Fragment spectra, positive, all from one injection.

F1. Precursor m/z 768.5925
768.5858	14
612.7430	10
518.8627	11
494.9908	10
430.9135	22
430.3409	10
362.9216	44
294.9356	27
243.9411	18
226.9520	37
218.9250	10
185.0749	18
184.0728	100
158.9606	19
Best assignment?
A weak lead: PC O-36:4, C44H83NO7P, [M]+. Some main peaks are unassigned, so the spectrum may be mixed. tR 10.6 min.

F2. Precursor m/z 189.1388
189.1373	10 C12H17N2+ (precursor)
176.1398	11
174.1093	8
160.1102	8 C11H14N+
150.1227	18
149.1195	56
148.9854	9
146.0943	8
145.0833	9
135.1023	9
134.0953	100 C9H12N+
122.0957	7 C8H12N+
120.0809	7 C8H10N+
53.9949	10
Best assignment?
Likely formula C12H16N2 ([M+H]+, ion C12H17N2+). (p = 0.77). tR 11.0 min.
Ranked candidates for C12H16N2 [M+H]+: 3-(N-ethyl-3-methylanilino)propanenitrile, CCN(CCC#N)c1cccc(C)c1: 17%; none of these: 83%

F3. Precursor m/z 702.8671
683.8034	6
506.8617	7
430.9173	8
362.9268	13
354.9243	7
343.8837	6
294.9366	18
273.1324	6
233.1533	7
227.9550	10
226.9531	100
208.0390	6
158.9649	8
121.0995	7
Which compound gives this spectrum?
Probably not a sample metabolite as such: salt cluster ion, C7H14O21P2Na9+. A better scan would help confirm this. (p = 0.78). tR 11.0 min.

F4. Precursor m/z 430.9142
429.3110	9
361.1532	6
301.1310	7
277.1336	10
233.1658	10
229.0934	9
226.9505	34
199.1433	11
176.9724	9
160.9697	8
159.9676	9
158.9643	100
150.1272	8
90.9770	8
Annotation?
Likely inorganic or metal-containing ion. (p = 0.80). tR 11.1 min.

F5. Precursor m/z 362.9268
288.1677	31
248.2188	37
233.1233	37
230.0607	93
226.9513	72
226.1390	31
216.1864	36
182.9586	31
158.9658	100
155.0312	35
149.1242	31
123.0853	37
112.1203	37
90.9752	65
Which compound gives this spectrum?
Likely inorganic or metal-containing ion. A better scan would help confirm this. (p = 0.66). tR 11.1 min.

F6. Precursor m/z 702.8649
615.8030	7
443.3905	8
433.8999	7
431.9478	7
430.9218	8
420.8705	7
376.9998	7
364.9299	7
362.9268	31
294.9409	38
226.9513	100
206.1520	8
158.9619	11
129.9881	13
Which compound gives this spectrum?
Probably not a sample metabolite as such: salt cluster ion, C7H14O21P2Na9+. A better scan would help confirm this. (p = 0.80). tR 11.1 min.

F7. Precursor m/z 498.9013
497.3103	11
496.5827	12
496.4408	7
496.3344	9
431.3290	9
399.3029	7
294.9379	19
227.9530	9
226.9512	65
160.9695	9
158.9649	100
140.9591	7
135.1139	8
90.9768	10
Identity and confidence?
Likely inorganic or metal-containing ion. (p = 0.80). tR 11.4 min.

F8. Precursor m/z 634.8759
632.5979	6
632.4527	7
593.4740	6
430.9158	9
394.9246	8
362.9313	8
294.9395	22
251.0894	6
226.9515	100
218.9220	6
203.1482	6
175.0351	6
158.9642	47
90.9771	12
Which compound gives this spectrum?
Likely inorganic or metal-containing ion. (p = 0.80). tR 11.4 min.

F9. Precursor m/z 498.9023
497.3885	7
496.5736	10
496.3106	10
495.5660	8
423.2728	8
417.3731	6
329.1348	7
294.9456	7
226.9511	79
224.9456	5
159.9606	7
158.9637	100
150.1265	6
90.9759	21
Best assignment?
Likely inorganic or metal-containing ion. (p = 0.80). tR 11.5 min.

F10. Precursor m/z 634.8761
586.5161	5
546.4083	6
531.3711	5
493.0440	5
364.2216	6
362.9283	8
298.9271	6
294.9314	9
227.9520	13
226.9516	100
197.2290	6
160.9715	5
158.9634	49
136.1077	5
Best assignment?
Likely inorganic or metal-containing ion. (p = 0.80). tR 11.5 min.

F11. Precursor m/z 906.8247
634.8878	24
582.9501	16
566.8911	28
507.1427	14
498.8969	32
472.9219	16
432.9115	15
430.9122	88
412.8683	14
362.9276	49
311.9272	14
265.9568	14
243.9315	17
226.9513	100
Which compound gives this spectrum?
Probably not a sample metabolite as such: salt cluster ion, C13H13O26Na14+. A better scan would help confirm this. (p = 0.86). tR 11.5 min.

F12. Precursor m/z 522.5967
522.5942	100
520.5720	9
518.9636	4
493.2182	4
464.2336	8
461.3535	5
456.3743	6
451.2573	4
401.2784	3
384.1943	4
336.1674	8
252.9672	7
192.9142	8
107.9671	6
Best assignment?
Tentative composition C36H76N+. A better scan would help confirm this. tR 11.5 min.

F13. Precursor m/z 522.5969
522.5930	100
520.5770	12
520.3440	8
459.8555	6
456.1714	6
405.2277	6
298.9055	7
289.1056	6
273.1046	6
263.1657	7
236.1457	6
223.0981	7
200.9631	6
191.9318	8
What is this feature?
Tentative composition C36H76N+. tR 11.5 min.

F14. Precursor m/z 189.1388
189.1358	10
174.1174	15
172.1195	17
161.1033	8
160.1126	8 C11H14N+
150.1221	8
149.1213	71
148.1147	8
147.1041	8
135.1014	20
134.0961	100 C9H12N+
133.0905	10
121.0864	9
110.0479	14
Annotation?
The ion is C12H17N2+. A better scan would help confirm this. (p = 0.93). tR 11.5 min.

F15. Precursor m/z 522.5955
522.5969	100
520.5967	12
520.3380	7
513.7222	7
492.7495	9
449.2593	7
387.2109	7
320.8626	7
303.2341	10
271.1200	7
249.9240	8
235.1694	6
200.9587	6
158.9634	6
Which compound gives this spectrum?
Tentative composition C36H76N+. A better scan would help confirm this. tR 11.6 min.

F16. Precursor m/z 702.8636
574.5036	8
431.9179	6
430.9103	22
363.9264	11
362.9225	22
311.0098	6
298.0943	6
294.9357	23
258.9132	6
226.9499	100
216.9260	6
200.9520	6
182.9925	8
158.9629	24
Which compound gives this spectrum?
Probably not a sample metabolite as such: salt cluster ion, C7H14O21P2Na9+. A better scan would help confirm this. (p = 0.79). tR 11.6 min.

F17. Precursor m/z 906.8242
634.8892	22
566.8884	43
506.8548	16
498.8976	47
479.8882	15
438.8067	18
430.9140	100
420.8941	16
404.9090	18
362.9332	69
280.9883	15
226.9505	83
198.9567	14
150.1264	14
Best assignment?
Probably not a sample metabolite as such: salt cluster ion, C13H13O26Na14+. A better scan would help confirm this. (p = 0.88). tR 11.6 min.

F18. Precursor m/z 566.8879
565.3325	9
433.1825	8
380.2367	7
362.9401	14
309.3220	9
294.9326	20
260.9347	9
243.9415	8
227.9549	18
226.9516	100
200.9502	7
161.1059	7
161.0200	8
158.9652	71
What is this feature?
Likely inorganic or metal-containing ion. A better scan would help confirm this. (p = 0.72). tR 11.9 min.

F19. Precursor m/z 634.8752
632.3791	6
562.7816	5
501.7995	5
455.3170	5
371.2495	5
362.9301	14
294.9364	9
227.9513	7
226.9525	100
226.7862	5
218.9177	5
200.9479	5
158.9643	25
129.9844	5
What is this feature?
Likely inorganic or metal-containing ion. A better scan would help confirm this. (p = 0.75). tR 12.0 min.

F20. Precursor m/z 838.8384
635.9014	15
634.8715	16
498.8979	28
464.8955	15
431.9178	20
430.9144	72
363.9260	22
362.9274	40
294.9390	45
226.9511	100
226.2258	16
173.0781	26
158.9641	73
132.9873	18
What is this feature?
Probably not a sample metabolite as such: salt cluster ion, C12H12O24Na13+. A better scan would help confirm this. (p = 0.70). tR 12.1 min.

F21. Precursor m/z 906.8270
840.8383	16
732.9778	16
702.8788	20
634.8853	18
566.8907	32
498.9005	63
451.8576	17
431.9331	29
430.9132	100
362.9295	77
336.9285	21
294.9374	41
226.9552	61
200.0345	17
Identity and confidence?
Probably not a sample metabolite as such: salt cluster ion, C13H13O26Na14+. A better scan would help confirm this. (p = 0.88). tR 12.1 min.

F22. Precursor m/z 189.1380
189.1384	10 C12H17N2+ (precursor)
175.1337	11
174.1294	11
160.1080	13
150.1183	24
149.1202	70
148.1137	10 C10H14N+
144.0784	9
135.0997	12
134.0950	100 C9H12N+
133.8675	9
133.0858	9
119.0756	10
95.0787	13
Identity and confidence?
The ion is C12H17N2+. A better scan would help confirm this. (p = 0.97). tR 12.1 min.

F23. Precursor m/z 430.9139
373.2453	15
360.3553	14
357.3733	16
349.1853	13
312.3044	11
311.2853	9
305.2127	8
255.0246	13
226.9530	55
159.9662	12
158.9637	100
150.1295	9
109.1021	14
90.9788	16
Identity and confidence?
Likely inorganic or metal-containing ion. A better scan would help confirm this. (p = 0.73). tR 12.1 min.

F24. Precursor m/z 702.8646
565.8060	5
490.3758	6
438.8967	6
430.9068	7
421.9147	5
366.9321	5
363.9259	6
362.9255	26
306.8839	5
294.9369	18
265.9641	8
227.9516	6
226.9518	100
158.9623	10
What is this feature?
Probably not a sample metabolite as such: salt cluster ion, C7H14O21P2Na9+. A better scan would help confirm this. (p = 0.78). tR 12.1 min.

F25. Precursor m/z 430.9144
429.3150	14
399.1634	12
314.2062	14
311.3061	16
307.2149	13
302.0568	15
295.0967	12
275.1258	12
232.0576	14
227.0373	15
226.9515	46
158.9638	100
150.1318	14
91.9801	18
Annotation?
Likely inorganic or metal-containing ion. A better scan would help confirm this. (p = 0.71). tR 12.2 min.

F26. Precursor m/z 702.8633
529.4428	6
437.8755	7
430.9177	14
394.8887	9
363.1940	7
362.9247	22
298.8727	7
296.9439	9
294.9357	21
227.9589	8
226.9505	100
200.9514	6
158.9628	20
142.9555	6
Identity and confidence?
Probably not a sample metabolite as such: salt cluster ion, C7H14O21P2Na9+. A better scan would help confirm this. (p = 0.80). tR 12.2 min.

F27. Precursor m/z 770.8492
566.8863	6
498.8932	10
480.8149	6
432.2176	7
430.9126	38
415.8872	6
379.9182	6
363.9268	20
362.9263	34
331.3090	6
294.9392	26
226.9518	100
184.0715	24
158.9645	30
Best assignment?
Probably not a sample metabolite as such: salt cluster ion, C11H7O18F6Na10+. A better scan would help confirm this. (p = 0.88). tR 12.4 min.

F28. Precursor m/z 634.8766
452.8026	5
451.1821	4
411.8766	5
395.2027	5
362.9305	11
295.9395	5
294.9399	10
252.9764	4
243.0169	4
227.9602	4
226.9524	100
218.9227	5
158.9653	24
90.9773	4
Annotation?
Likely inorganic or metal-containing ion. (p = 0.80). tR 12.5 min.

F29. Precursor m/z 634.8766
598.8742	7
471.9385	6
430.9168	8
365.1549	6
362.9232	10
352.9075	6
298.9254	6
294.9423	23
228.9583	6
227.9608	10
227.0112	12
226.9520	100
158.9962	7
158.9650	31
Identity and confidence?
Likely inorganic or metal-containing ion. A better scan would help confirm this. (p = 0.77). tR 12.6 min.

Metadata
Species: Acropora yongei
Instrument: maXis
Material: coral tissue extract
Method: C18 UPLC, positive ESI, maXis Q-TOF
Extract: 70% methanol
Study: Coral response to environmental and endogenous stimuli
